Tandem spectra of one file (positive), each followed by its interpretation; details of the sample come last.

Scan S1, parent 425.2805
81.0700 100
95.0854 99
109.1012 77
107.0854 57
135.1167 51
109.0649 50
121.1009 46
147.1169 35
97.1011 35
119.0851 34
Small ions: 135.1167 C10H15+, 109.1012 C8H13+, 107.0854 C8H11+, 95.0854 C7H11+, 81.0700 C6H9+. Candidate ion formulas, none certain: C26H37N2O3+, score 0.50; C24H42O4P+, score 0.15. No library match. Elutes at 7.5 min.

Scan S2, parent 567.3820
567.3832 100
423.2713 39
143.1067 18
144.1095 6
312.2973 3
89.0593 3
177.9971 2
Small ions: 143.1067 C8H15O2+, 89.0593 C4H9O2+. No confident formula. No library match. Elutes at 8.1 min.

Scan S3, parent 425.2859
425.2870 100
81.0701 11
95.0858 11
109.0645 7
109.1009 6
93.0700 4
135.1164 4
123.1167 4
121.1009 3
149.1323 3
Small ions: 109.1009 C8H13+, 109.0645 C7H9O+, 95.0858 C7H11+, 93.0700 C7H9+, 81.0701 C6H9+. Candidate ion formulas, none certain: C19H41N2O8+, score 0.13. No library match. Elutes at 7.6 min.

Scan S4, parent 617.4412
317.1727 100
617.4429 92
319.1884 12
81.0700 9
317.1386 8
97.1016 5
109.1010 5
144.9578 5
Small ions: 109.1010 C8H13+, 97.1016 C7H13+, 81.0700 C6H9+. No confident formula. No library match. Elutes at 7.7 min.

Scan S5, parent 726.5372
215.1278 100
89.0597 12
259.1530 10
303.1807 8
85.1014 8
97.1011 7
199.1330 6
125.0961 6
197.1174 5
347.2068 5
Small ions: 97.1011 C7H13+, 89.0597 C4H9O2+, 85.1014 C6H13+. No confident formula. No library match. Elutes at 7.3 min.

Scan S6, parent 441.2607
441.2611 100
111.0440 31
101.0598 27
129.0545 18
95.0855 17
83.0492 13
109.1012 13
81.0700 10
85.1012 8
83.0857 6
Ion formula probably C25H38NaO5+. Another ion of the same compound would help confirm this. (p = 0.68). Elutes at 7.4 min.

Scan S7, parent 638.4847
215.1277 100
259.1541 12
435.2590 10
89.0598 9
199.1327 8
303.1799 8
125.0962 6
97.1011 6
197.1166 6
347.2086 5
Fragment formulas: 259.1541 C13H23O5+, 215.1277 C11H19O4+, 199.1327 C11H19O3+, 89.0598 C4H9O2+. Ion formula probably C33H68NO10+. (p = 0.54). Elutes at 7.3 min.

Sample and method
Study organism: Homo sapiens
Instrument: Q Exactive
Run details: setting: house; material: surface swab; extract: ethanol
Data set: Homechem LCMS data
